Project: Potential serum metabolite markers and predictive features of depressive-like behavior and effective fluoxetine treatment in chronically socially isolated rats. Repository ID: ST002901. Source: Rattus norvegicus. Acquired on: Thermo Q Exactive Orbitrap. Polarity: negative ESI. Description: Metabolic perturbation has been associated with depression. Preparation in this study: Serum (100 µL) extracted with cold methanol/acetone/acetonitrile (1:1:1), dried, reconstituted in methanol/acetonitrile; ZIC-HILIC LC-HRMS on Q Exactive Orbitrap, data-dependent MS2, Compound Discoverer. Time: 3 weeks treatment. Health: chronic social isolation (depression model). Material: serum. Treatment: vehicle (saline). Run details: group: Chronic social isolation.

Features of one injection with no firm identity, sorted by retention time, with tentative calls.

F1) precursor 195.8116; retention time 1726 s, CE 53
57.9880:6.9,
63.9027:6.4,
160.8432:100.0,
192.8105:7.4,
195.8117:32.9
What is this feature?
Likely inorganic or metal-containing ion.

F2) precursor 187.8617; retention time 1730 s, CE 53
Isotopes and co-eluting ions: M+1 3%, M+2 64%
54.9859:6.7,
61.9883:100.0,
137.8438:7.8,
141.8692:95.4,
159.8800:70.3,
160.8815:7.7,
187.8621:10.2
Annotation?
Likely inorganic or metal-containing ion.

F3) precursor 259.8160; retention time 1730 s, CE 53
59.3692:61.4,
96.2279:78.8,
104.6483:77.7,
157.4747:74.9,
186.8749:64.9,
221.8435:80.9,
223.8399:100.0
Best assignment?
Likely inorganic or metal-containing ion.

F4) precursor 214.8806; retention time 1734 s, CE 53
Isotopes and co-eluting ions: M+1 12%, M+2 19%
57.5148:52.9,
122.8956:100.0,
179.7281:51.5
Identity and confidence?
Likely inorganic or metal-containing ion. This scan alone may not settle the call.

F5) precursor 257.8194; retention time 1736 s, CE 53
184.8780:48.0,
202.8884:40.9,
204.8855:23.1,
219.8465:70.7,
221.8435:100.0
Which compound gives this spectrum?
Likely inorganic or metal-containing ion.

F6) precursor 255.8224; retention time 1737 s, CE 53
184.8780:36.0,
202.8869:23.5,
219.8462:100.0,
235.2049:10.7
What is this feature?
Likely inorganic or metal-containing ion.

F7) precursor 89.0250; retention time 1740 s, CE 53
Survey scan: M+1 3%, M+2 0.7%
71.0137:3.2 C3H3O2- (H2O lost),
72.9933:0.6 C2HO3- (CH4 lost),
87.0094:2.1,
89.0251:100.0 C3H5O3- (precursor)
Annotation?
Likely formula C3H6O3 ([M-H]-, ion C3H5O3-).
Ranked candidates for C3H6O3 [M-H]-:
  Lactic acid, CC(O)C(=O)O, p=17%
  1,1-dihydroxypropan-2-one, CC(=O)C(O)O, p=8%
  Dihydroxyacetone, O=C(CO)CO, p=6%
  prop-2-ene-1,1,2-triol, C=C(O)C(O)O, p=5%
  3,3-dihydroxypropanal, O=CCC(O)O, p=4%
  other, p=60%

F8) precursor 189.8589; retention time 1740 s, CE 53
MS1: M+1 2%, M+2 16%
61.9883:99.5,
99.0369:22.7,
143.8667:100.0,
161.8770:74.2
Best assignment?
Likely inorganic or metal-containing ion. This scan alone may not settle the call.

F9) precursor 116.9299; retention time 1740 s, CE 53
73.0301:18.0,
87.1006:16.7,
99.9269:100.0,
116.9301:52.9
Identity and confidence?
Likely inorganic or metal-containing ion. This scan alone may not settle the call. The spectrum may be mixed.

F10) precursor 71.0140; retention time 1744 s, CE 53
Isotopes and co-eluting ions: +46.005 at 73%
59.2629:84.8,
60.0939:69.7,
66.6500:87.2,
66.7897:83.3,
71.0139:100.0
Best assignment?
Tentative composition C3H3O2-. This ion alone may not settle the call. Some main peaks are unassigned, so the spectrum may be mixed.

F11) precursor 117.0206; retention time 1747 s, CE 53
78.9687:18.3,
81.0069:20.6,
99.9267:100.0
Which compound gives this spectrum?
Likely inorganic or metal-containing ion. This scan alone may not settle the call. The spectrum may be mixed.

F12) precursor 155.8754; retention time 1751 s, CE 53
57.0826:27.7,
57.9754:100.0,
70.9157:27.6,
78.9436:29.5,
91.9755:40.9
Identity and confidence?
Likely inorganic or metal-containing ion.

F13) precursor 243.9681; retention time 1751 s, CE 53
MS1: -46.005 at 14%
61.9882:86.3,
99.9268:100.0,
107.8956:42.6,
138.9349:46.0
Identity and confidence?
Likely inorganic or metal-containing ion.

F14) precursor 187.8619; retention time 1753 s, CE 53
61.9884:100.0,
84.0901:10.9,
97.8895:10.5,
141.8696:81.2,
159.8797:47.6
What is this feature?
Likely inorganic or metal-containing ion. This scan alone may not settle the call.

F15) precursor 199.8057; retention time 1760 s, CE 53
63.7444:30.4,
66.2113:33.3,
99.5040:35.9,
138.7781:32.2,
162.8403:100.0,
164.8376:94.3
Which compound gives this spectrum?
Likely inorganic or metal-containing ion. This scan alone may not settle the call.

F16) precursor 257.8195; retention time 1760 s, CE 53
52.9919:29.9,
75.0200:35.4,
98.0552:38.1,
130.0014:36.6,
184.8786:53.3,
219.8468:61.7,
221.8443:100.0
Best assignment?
Likely inorganic or metal-containing ion. This scan alone may not settle the call.

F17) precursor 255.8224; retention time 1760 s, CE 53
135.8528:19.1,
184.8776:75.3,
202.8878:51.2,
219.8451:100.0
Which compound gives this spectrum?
Likely inorganic or metal-containing ion.

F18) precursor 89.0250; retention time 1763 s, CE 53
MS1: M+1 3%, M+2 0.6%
71.0140:3.4 C3H3O2- (H2O lost),
72.9932:0.7 C2HO3- (CH4 lost),
87.0095:1.8,
89.0251:100.0 C3H5O3- (precursor)
What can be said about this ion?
Likely formula C3H6O3 ([M-H]-, ion C3H5O3-).
Ranked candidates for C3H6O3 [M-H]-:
  Lactic acid, CC(O)C(=O)O, p=17%
  1,1-dihydroxypropan-2-one, CC(=O)C(O)O, p=8%
  Dihydroxyacetone, O=C(CO)CO, p=6%
  prop-2-ene-1,1,2-triol, C=C(O)C(O)O, p=5%
  3,3-dihydroxypropanal, O=CCC(O)O, p=4%
  other, p=60%

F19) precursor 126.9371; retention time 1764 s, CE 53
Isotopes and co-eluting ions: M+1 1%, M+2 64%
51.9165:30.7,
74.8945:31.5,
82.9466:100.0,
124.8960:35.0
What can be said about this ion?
Likely inorganic or metal-containing ion.

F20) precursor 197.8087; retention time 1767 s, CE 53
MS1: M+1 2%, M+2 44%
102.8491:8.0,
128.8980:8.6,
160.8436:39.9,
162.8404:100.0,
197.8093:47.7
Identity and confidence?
Likely inorganic or metal-containing ion. This scan alone may not settle the call.

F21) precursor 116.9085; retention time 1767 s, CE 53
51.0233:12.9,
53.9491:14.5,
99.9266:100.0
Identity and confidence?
Likely inorganic or metal-containing ion. This scan alone may not settle the call. The spectrum may be mixed.

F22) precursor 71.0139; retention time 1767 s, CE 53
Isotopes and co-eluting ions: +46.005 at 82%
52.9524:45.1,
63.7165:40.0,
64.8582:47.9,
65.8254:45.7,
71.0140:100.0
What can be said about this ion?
Tentative composition C3H3O2-. This ion alone may not settle the call. Some main peaks are unassigned, so the spectrum may be mixed.

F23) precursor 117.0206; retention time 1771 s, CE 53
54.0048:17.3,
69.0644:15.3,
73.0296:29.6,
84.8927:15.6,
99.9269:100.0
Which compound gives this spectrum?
Likely inorganic or metal-containing ion. This scan alone may not settle the call. The spectrum may be mixed.

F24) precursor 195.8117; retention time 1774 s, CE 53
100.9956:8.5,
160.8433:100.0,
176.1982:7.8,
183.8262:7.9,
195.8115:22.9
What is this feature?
Likely inorganic or metal-containing ion.

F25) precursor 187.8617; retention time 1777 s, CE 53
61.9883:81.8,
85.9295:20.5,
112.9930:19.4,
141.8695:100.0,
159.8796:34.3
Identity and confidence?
Likely inorganic or metal-containing ion.

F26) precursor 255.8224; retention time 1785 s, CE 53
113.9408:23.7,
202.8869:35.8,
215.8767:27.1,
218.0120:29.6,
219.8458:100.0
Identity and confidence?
Likely inorganic or metal-containing ion.

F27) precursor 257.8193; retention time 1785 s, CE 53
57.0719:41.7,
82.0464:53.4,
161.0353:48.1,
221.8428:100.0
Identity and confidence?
Likely inorganic or metal-containing ion. This scan alone may not settle the call.

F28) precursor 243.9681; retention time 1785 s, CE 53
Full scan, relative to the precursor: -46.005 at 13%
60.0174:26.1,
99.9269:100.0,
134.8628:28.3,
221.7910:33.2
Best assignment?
Likely inorganic or metal-containing ion.

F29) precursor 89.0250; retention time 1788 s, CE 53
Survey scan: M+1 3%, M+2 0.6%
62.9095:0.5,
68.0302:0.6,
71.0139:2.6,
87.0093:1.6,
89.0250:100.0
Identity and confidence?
Likely formula C3H6O3 ([M-H]-, ion C3H5O3-).
